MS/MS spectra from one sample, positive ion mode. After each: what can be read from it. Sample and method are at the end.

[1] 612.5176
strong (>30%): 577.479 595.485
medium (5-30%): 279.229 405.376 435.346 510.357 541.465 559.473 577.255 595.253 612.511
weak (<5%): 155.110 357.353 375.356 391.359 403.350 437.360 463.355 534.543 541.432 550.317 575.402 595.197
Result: C36H70NO6+; most likely C36H66O6 as [M+NH4]+. No structure assigned. Estimated probability 0.82. It comes off at 2.1 min.
Annotated peaks: m/z 405.376 C27H49O2+; m/z 437.360 C27H49O4+ (loss of C9H21NO2); m/z 541.465 C36H61O3+ (loss of H9NO3); m/z 559.473 C36H63O4+ (loss of 2 H2O + NH3); m/z 577.479 C36H65O5+ (loss of H2O + NH3)

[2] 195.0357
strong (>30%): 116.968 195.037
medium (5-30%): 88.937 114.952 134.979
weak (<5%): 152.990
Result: Likely inorganic or metal-containing ion. Estimated probability 0.80. It comes off at 3.3 min.

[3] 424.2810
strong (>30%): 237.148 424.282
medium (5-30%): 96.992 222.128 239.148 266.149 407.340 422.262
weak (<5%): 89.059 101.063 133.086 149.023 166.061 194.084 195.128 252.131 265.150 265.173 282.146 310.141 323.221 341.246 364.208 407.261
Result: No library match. Formula candidates: C22H38N3O5+ (79% of fragment height). It comes off at 3.1 min.

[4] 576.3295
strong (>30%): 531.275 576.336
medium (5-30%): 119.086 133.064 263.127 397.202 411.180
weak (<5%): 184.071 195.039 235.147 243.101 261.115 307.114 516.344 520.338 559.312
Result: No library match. No confident formula. Precursor loses C2H7N to 531.275. Low-mass fragments fit 119.086 C9H11+. It comes off at 2.1 min.

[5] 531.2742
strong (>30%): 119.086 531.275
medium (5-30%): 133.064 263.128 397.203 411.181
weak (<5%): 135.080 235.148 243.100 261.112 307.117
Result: Tentative composition C33H39O6+. Another ion of the same compound would help confirm this. Estimated probability 0.82. It comes off at 3.1 min.
Annotated peaks: m/z 119.086 C9H11+; m/z 133.064 C9H9O+; m/z 263.128 C15H19O4+; m/z 307.117 C16H19O6+; m/z 397.203 C24H29O5+ (loss of C9H10O); m/z 411.181 C24H27O6+ (loss of C9H12); m/z 531.275 precursor

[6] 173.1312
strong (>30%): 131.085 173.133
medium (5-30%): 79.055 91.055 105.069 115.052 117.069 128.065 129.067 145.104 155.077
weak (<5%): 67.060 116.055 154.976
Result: Tentative composition C13H17+. May be an in-source fragment. Estimated probability 0.65. It comes off at 3.4 min.
Annotated peaks: m/z 79.055 C6H7+ (loss of C7H10); m/z 91.055 C7H7+ (loss of C6H10); m/z 105.069 C8H9+ (loss of C5H8); m/z 117.069 C9H9+ (loss of C4H8); m/z 131.085 C10H11+ (loss of C3H6); m/z 173.133 precursor

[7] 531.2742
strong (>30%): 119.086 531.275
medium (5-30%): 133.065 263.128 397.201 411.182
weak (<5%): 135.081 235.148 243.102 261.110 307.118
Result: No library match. Formula candidates: C33H39O6+ (95% of fragment height). Low-mass fragments fit 119.086 C9H11+. It comes off at 2.9 min.

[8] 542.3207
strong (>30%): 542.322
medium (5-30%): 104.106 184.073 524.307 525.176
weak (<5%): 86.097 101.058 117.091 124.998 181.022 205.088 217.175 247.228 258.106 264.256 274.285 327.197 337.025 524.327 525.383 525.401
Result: Probably LPC 20:5, C28H48NO7P, as [M+H]+. It comes off at 1.2 min.

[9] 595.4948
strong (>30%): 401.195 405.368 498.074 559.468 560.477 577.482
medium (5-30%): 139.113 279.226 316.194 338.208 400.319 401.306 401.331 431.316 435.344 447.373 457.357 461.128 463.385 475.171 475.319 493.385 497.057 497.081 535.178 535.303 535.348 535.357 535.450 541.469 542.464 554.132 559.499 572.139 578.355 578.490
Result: Tentative composition C36H67O6+. It comes off at 2.3 min.

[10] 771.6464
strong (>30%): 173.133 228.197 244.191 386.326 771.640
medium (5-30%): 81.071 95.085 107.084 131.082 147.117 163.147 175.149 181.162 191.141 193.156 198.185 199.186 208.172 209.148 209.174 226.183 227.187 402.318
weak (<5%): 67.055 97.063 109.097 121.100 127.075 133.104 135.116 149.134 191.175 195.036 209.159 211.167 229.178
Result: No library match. No confident formula. Low-mass fragments fit 173.133 C13H17+, 147.117 C11H15+. It comes off at 3.2 min.

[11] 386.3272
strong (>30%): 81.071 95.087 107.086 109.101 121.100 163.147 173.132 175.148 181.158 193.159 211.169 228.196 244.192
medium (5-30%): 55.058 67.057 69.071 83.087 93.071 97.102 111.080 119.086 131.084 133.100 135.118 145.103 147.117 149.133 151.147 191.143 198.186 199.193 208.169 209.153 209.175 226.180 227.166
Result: Tentative composition C22H44NO4+. A better scan would help confirm this. Estimated probability 0.72. It comes off at 3.3 min.
Annotated peaks: m/z 69.071 C5H9+; m/z 81.071 C6H9+; m/z 83.087 C6H11+; m/z 93.071 C7H9+; m/z 95.087 C7H11+; m/z 97.102 C7H13+; m/z 107.086 C8H11+; m/z 109.101 C8H13+; m/z 111.080 C7H11O+; m/z 119.086 C9H11+; m/z 121.100 C9H13+; m/z 133.100 C10H13+; m/z 147.117 C11H15+; m/z 149.133 C11H17+; m/z 151.147 C11H19+; m/z 163.147 C12H19+; m/z 173.132 C13H17+; m/z 175.148 C13H19+; m/z 181.158 C12H21O+; m/z 191.143 C13H19O+ (loss of C9H25NO3); m/z 193.159 C13H21O+ (loss of C9H23NO3); m/z 198.186 C12H24NO+ (loss of C10H20O3); m/z 208.169 C13H22NO+ (loss of C9H22O3); m/z 209.153 C13H21O2+ (loss of C9H23NO2); m/z 211.169 C13H23O2+ (loss of C9H21NO2); m/z 226.180 C13H24NO2+ (loss of C9H20O2); m/z 227.166 C13H23O3+ (loss of C9H21NO); m/z 228.196 C13H26NO2+ (loss of C9H18O2); m/z 244.192 C13H26NO3+ (loss of C9H18O)

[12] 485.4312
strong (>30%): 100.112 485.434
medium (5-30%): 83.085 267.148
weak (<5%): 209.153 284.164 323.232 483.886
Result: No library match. Formula candidates: C28H57N2O4+ (60% of fragment height). Top candidate: [M+H]+ of C28H56N2O4. Assuming C28H57N2O4+: main product ions: 209.153 C13H21O2+, 100.112 C6H14N+, 83.085 C6H11+. It comes off at 3.2 min.

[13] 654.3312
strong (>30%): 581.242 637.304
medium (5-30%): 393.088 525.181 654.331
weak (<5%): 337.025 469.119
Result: [M+NH4]+ of C33H50O8P2; best candidate, uncertain: CC(C)(C)c1ccc(OP2(=O)OCC3(CO2)COP(=O)(Oc2ccc(C(C)(C)C)cc2C(C)(C)C)OC3)c(C(C)(C)C)c1. Estimated probability 0.63. It comes off at 2.6 min.
Ranked candidates for C33H50O8P2 [M+NH4]+: CC(C)(C)c1ccc(OP2(=O)OCC3(CO2)COP(=O)(Oc2ccc(C(C)(C)C)cc2C(C)(C)C)OC3)c(C(C)(C)C)c1 0.63; something else 0.37
Annotated peaks: m/z 393.088 C15H23O8P2+; m/z 525.181 C25H35O8P2+ (loss of C8H19N); m/z 581.242 C29H43O8P2+ (loss of C4H11N); m/z 637.304 C33H51O8P2+ (loss of NH3); m/z 654.331 precursor

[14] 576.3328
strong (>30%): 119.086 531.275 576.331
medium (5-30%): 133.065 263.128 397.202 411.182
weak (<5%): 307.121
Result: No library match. Formula candidates: C35H46NO6+ (100% of fragment height). Precursor loses C2H7N to 531.275. Low-mass fragments fit 119.086 C9H11+. It comes off at 2.9 min.

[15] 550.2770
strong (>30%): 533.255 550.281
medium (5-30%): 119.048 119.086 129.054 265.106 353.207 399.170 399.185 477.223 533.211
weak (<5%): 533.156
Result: Tentative composition C32H40NO7+. Estimated probability 0.58. It comes off at 1.3 min.
Annotated peaks: m/z 119.086 C9H11+; m/z 129.054 C6H9O3+; m/z 265.106 C14H17O5+; m/z 533.255 C32H37O7+ (loss of NH3); m/z 550.281 precursor

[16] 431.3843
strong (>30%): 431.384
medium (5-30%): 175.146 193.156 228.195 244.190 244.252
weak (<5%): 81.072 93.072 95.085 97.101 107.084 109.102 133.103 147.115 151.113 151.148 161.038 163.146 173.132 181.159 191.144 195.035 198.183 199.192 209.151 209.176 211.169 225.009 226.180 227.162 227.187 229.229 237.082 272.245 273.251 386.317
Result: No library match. Formula candidates: C24H51N2O4+ (64% of fragment height). Low-mass fragments fit 173.132 C13H17+, 151.148 C11H19+, 151.113 C10H15O+, 133.103 C10H13+, 109.102 C8H13+, 97.101 C7H13+. It comes off at 3.4 min.

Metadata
Organism or sample type: Homo sapiens
Method: positive mode
Treatment: aromatase inhibitor therapy
Time: 3 months
Material: serum
Clinical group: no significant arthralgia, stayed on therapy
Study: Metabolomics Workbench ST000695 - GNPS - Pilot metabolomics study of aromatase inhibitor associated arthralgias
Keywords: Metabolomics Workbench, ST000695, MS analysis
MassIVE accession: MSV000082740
